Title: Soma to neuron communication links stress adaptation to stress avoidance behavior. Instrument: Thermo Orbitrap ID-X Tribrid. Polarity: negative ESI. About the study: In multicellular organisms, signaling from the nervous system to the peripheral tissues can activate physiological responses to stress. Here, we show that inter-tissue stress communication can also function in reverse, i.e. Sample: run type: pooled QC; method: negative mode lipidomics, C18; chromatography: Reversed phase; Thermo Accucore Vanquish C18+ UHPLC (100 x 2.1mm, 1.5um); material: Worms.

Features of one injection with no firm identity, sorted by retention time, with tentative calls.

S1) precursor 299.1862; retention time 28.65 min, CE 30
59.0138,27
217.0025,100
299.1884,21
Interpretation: Tentative composition C16H27O5-. This ion alone may not settle the call. Some main peaks are unassigned, so the spectrum may be mixed. The spectrum may be mixed.

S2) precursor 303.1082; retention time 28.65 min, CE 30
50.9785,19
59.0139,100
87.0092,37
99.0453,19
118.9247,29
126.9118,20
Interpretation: Tentative composition C13H19O8-. Confidence 0.78. The spectrum may be mixed.

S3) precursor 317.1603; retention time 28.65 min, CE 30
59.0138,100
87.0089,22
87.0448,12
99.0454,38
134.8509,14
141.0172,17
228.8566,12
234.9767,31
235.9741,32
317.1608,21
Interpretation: Tentative composition C15H25O7-. This ion alone may not settle the call. Confidence 0.72.
